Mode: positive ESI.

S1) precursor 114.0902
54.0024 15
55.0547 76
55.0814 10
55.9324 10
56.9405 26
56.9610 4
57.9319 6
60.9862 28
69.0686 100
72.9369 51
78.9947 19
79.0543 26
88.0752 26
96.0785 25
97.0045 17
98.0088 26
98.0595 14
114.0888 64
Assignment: Neutral losses: H2O + NH3 to 79.0543, CH3NO to 69.0686. Low-mass fragments fit 88.0752 C4H10NO+, 69.0686 C5H9+, 55.0547 C4H7+. No formula scored well. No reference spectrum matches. Retention 8.9 min.

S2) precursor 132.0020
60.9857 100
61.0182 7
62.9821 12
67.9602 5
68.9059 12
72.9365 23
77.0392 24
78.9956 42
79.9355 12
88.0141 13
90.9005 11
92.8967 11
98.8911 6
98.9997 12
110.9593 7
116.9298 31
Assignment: Likely inorganic or metal-containing ion. Confidence 0.80. Retention 8.8 min.

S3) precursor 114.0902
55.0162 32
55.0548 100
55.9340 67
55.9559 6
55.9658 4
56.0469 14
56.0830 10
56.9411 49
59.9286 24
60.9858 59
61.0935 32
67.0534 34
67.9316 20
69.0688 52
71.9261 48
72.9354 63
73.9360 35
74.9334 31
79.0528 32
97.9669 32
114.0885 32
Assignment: Composition C6H12NO+; not identified further. A better scan would help confirm this. Some main peaks are unassigned, so the spectrum may be mixed. Retention 8.7 min.

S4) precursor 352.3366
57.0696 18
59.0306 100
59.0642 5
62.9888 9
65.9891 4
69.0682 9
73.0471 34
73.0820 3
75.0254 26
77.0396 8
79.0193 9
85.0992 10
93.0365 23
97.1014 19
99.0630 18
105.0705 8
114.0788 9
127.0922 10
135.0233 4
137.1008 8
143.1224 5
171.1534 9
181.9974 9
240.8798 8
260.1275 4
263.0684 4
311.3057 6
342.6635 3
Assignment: Low-mass fragments fit 97.1014 C7H13+, 57.0696 C4H9+. No formula scored well. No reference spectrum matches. Retention 8.9 min.

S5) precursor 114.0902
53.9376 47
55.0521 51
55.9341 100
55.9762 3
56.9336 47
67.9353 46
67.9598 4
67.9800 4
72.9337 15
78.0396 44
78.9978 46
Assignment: Best ion formula, uncertain: C6H12NO+. Some main peaks are unassigned, so the spectrum may be mixed. Retention 9.0 min.

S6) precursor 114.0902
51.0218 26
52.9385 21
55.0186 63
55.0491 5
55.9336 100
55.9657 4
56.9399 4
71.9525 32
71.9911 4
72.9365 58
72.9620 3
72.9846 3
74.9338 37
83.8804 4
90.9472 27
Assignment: Best ion formula, uncertain: C6H12NO+. Some main peaks are unassigned, so the spectrum may be mixed. Retention 8.9 min.

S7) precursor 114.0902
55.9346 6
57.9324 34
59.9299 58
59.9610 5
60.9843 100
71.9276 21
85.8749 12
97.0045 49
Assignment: Best ion formula, uncertain: C6H12NO+. Some main peaks are unassigned, so the spectrum may be mixed. Retention 8.6 min.

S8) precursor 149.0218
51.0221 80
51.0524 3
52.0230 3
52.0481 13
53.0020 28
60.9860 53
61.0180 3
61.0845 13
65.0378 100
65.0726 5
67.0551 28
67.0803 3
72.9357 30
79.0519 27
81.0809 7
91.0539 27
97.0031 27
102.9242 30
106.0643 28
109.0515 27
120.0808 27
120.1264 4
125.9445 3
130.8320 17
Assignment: Low-mass fragments fit 65.0378 C5H5+, 51.0221 C4H3+. No formula scored well. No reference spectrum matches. Retention 8.7 min.

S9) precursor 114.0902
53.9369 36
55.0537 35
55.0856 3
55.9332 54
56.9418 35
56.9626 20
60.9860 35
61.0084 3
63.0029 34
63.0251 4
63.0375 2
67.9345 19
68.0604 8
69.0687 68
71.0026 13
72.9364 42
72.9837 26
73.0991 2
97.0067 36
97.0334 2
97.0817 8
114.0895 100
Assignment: Composition C6H12NO+; not identified further. A better scan would help confirm this. Some main peaks are unassigned, so the spectrum may be mixed. Retention 8.8 min.

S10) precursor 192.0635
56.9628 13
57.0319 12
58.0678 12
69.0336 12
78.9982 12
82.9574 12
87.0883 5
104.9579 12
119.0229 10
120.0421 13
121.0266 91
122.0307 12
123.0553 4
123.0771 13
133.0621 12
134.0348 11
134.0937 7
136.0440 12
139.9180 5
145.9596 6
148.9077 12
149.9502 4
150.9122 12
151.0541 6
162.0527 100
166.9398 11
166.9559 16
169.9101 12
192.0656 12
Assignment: Best ion formula, uncertain: C10H10NO3+. Confidence 0.59. Retention 8.9 min.
Peak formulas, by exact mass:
  69.0336 C4H5O+
  121.0266 C7H5O2+ (loss of C3H5NO)
  134.0348 C8H6O2+•
  162.0527 C9H8NO2+ (loss of CH2O)
  192.0656 C10H10NO3+ (precursor)

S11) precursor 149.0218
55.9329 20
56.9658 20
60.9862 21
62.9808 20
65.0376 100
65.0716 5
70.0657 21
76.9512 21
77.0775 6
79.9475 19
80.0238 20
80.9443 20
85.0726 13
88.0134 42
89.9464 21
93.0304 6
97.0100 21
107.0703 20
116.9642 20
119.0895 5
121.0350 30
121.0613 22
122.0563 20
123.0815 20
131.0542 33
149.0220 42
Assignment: Low-mass fragments fit 65.0376 C5H5+. No formula scored well. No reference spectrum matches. Retention 8.6 min.

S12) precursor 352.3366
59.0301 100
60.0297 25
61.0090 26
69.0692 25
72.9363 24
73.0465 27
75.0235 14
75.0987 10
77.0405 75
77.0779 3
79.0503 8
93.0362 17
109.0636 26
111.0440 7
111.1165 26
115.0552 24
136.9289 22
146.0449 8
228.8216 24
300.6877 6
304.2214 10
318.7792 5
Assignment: Low-mass fragments fit 111.1165 C8H15+, 111.0440 C6H7O2+, 69.0692 C5H9+. No formula scored well. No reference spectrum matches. Retention 8.7 min.

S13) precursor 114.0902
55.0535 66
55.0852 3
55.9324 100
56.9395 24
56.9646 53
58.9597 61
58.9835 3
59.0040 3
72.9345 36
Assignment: Composition C6H12NO+; not identified further. A better scan would help confirm this. Some main peaks are unassigned, so the spectrum may be mixed. Retention 8.7 min.

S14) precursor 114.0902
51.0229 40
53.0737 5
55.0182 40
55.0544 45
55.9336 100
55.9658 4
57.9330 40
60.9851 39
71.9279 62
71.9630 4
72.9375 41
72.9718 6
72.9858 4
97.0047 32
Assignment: Composition C6H12NO+; not identified further. A better scan would help confirm this. Some main peaks are unassigned, so the spectrum may be mixed. Retention 8.9 min.

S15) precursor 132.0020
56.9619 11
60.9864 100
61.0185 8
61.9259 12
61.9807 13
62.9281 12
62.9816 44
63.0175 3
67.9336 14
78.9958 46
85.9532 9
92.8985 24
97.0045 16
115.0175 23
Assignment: Likely inorganic or metal-containing ion. Confidence 0.80. Retention 8.8 min.

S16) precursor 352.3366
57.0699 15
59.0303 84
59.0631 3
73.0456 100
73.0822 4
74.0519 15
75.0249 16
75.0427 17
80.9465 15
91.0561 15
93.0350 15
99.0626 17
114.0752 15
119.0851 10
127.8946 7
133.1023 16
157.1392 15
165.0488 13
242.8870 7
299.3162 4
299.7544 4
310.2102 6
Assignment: Low-mass fragments fit 119.0851 C9H11+, 75.0427 C3H7O2+, 57.0699 C4H9+. No formula scored well. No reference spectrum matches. Retention 8.8 min.

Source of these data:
Species: Brachypodium distachyon
MS platform: 6520 Quadrupole Time-of-Flight LC/MS
Study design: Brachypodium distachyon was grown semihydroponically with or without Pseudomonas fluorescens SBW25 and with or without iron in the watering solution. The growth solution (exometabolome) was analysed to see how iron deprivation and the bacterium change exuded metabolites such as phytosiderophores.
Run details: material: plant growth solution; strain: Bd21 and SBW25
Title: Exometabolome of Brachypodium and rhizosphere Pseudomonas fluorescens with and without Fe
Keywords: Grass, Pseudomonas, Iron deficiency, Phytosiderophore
